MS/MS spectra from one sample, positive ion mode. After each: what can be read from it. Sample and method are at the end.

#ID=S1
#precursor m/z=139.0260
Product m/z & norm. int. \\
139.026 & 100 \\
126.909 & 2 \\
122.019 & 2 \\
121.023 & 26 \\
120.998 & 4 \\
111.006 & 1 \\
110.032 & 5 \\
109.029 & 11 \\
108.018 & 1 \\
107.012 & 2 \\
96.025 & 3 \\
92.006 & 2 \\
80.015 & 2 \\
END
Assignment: Tentative composition C4H3N4O2+. A better scan would help confirm this. Retention time: 202 s.

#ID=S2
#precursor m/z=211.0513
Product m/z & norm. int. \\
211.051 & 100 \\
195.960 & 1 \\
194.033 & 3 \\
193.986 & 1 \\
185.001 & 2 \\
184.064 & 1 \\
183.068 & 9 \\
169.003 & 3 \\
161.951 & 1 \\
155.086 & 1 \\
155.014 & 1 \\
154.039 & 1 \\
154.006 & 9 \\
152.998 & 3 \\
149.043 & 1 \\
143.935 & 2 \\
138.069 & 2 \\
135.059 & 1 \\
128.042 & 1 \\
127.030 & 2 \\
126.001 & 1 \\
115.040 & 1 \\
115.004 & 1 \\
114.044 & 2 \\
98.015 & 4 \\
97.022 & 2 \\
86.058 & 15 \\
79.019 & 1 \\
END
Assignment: Neutral losses: C3H6 to 169.003. By mass alone: 86.058 C4H8NO+. Retention time: 198 s.

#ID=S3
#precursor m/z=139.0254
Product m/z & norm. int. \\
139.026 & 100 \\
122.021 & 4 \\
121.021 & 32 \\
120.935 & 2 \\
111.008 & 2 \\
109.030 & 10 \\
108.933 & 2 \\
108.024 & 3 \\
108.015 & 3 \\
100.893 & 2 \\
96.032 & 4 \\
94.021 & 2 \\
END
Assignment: Tentative composition C4H3N4O2+. A better scan would help confirm this. Retention time: 200 s.

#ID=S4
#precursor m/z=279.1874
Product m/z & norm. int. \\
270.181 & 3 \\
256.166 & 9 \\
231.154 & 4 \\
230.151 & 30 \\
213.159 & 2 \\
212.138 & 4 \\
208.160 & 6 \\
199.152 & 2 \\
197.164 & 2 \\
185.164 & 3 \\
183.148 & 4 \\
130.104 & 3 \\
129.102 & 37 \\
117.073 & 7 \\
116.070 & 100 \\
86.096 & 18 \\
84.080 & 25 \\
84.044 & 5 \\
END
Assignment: By mass alone: 86.096 C5H12N+, 84.080 C5H10N+. Often a marker: 86.096 (leucine or isoleucine immonium), 84.080 (lysine or pipecolate immonium); isomers are possible. Retention time: 122 s.

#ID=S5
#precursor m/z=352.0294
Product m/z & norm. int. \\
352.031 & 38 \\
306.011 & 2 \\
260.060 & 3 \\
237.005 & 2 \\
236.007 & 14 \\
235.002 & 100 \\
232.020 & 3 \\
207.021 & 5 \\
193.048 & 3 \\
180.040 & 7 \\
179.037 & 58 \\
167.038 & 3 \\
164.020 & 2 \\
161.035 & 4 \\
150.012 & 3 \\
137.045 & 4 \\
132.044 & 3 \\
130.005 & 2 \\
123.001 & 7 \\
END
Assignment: Unknown. Retention time: 192 s.

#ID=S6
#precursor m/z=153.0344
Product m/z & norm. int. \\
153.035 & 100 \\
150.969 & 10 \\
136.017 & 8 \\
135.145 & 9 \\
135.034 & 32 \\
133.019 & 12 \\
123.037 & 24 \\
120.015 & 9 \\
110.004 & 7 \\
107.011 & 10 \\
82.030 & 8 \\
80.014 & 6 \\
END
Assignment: No confident match or formula. Retention time: 201 s.

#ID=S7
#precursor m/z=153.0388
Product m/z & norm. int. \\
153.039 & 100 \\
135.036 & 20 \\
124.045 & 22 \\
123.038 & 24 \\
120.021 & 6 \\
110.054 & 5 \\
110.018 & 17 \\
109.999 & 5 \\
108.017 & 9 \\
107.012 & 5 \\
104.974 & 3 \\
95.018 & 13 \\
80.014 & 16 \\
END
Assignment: Neutral losses: CH3NO to 108.017. Retention time: 215 s.

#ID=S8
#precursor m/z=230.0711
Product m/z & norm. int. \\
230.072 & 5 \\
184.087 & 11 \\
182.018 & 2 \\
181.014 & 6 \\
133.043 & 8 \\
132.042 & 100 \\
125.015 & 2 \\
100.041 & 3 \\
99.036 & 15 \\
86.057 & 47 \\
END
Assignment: No annotation. Retention time: 191 s.

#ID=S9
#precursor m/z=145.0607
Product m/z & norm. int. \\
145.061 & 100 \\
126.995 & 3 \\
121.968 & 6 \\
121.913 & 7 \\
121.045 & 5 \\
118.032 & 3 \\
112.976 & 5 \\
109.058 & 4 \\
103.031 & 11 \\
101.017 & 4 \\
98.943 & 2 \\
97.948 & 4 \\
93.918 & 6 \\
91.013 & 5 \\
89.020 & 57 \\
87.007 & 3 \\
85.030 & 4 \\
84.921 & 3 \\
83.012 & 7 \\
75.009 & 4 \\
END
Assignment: By mass alone: 87.007 C3H3O3+, 85.030 C4H5O2+, 75.009 C2H3O3+. Retention time: 210 s.

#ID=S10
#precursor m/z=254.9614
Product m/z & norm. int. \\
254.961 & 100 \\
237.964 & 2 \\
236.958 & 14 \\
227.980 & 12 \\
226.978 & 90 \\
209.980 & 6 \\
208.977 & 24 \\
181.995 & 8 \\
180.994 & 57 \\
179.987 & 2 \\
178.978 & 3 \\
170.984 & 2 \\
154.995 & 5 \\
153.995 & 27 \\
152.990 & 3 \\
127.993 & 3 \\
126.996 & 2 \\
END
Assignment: Reads as inorganic or metal-containing ion. Retention time: 189 s.

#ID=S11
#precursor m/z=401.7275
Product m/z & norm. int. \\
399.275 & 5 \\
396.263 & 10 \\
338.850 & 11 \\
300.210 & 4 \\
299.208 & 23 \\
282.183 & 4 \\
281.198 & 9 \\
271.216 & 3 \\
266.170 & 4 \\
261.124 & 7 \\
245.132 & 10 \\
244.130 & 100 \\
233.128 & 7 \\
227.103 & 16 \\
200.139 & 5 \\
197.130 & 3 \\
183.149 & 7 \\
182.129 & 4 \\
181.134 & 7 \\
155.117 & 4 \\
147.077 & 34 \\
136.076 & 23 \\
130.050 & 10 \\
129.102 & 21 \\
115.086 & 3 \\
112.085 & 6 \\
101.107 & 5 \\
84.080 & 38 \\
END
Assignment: By mass alone: 101.107 C5H13N2+, 84.080 C5H10N+. Often a marker: 84.080 (lysine or pipecolate immonium); isomers are possible. Retention time: 122 s.

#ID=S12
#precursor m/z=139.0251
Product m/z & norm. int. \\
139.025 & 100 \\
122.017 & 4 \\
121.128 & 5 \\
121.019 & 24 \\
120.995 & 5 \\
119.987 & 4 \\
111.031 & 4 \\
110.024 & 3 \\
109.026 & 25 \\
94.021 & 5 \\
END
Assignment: Neutral losses: CO to 111.031. Tentative composition C4H3N4O2+. Retention time: 200 s.

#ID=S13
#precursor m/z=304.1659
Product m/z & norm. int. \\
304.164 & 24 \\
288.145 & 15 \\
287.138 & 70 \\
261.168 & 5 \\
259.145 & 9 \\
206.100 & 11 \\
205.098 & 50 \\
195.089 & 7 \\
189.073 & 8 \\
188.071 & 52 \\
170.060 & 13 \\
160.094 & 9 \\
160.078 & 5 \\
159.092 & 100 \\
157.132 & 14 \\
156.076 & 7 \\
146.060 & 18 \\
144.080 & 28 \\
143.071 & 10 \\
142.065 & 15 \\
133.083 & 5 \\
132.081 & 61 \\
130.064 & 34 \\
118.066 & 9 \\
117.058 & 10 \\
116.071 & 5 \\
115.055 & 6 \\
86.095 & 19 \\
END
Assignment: Neutral losses: NH3 to 287.138. Main product ions: 287.138 C16H19N2O3+, 159.092 C10H11N2+. [M+H]+ of C16H21N3O3; a weak lead is tryptophylvaline, CC(C)C(NC(=O)C(N)Cc1c[nH]c2ccccc12)C(=O)O or something close to it. Class: Carboxylic acids and derivatives. Retention time: 123 s.
Possible structures for C16H21N3O3 [M+H]+ (probability): tryptophylvaline, CC(C)C(NC(=O)C(N)Cc1c[nH]c2ccccc12)C(=O)O (0.56); Val-trp, CC(C)C(N)C(=O)NC(Cc1c[nH]c2ccccc12)C(=O)O (0.11); not listed (0.33)

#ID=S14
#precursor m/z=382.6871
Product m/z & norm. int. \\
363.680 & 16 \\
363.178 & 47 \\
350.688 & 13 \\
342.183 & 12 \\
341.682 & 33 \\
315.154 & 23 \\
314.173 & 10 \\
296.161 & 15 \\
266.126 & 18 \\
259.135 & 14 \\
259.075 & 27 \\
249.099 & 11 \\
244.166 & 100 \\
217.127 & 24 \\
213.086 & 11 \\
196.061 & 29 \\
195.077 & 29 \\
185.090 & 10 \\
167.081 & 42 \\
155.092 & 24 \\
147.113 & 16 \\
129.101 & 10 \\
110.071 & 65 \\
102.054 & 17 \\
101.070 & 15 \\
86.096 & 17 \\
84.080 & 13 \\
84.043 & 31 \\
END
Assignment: By mass alone: 102.054 C4H8NO2+, 101.070 C4H9N2O+, 86.096 C5H12N+, 84.080 C5H10N+. Often a marker: 86.096 (leucine or isoleucine immonium); isomers are possible. Retention time: 122 s.

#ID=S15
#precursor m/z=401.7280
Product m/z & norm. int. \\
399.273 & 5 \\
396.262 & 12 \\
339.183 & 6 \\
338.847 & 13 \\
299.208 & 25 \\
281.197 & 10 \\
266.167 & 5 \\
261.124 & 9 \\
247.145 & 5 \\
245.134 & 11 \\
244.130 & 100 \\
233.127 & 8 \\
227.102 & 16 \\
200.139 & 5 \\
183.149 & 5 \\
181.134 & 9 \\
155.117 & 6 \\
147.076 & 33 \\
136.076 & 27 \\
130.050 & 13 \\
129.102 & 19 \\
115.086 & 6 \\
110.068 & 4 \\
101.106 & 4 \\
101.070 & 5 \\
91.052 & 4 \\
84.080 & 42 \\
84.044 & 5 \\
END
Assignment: By mass alone: 115.086 C5H11N2O+, 84.080 C5H10N+. Often a marker: 84.080 (lysine or pipecolate immonium); isomers are possible. Retention time: 123 s.

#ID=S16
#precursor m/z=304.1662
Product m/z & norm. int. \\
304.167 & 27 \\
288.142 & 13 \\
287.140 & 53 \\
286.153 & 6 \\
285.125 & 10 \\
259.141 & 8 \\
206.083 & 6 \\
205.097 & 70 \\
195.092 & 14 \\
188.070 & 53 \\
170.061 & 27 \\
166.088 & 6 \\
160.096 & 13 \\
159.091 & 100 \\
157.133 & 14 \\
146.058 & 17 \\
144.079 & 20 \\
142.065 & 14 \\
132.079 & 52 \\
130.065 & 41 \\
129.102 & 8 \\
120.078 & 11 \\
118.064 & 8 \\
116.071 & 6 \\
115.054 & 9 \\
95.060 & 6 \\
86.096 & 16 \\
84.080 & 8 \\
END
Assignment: Neutral losses: NH3 to 287.140. [M+H]+ of C16H21N3O3; a weak lead is tryptophylvaline, CC(C)C(NC(=O)C(N)Cc1c[nH]c2ccccc12)C(=O)O or something close to it. Retention time: 122 s.
Possible structures for C16H21N3O3 [M+H]+ (probability): tryptophylvaline, CC(C)C(NC(=O)C(N)Cc1c[nH]c2ccccc12)C(=O)O (0.55); Val-trp, CC(C)C(N)C(=O)NC(Cc1c[nH]c2ccccc12)C(=O)O (0.11); not listed (0.34)

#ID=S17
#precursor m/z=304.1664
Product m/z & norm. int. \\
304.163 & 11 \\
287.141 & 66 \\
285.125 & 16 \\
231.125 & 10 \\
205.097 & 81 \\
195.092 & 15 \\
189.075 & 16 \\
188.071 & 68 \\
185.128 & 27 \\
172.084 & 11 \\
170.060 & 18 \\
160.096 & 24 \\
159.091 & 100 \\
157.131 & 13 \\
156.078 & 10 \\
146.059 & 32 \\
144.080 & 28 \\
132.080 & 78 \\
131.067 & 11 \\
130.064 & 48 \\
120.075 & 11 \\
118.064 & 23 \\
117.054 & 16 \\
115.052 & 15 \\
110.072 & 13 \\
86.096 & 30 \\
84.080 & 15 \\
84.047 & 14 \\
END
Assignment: Neutral losses: NH3 to 287.141. Fragment formulas: 205.097 C11H13N2O2+, 159.091 C10H11N2+, 132.080 C9H10N+. [M+H]+ of C16H21N3O3; a weak lead is tryptophylvaline, CC(C)C(NC(=O)C(N)Cc1c[nH]c2ccccc12)C(=O)O or something close to it. Class: Carboxylic acids and derivatives. Retention time: 121 s.
Possible structures for C16H21N3O3 [M+H]+ (probability): tryptophylvaline, CC(C)C(NC(=O)C(N)Cc1c[nH]c2ccccc12)C(=O)O (0.54); Val-trp, CC(C)C(N)C(=O)NC(Cc1c[nH]c2ccccc12)C(=O)O (0.11); not listed (0.35)

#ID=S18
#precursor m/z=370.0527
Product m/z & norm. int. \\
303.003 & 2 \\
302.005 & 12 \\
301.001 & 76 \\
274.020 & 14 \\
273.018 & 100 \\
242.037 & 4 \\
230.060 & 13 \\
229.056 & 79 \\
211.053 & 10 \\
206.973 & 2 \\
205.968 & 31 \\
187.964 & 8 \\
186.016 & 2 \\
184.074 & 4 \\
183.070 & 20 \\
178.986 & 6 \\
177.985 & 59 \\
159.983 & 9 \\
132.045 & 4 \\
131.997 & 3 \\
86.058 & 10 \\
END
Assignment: Probably not a sample metabolite as such: iron adduct ion, FeC15H22O5S+. Retention time: 205 s.

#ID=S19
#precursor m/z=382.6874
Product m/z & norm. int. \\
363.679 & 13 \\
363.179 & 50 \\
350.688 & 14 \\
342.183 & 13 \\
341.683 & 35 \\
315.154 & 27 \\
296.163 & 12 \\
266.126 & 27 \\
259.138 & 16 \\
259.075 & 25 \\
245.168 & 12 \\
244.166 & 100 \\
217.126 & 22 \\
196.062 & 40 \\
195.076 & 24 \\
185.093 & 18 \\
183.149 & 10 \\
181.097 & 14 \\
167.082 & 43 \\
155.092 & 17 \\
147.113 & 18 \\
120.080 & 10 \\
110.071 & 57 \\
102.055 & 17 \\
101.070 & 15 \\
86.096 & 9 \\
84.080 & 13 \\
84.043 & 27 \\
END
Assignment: By mass alone: 102.055 C4H8NO2+, 101.070 C4H9N2O+, 86.096 C5H12N+, 84.080 C5H10N+. Retention time: 123 s.

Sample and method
Organism or sample type: Escherichia coli
Mass spectrometer: maXis 4G
Sample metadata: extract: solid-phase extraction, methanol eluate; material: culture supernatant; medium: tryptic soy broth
Dataset: AMG Bloom Attack
Tags: bacteria, cultures, bloom
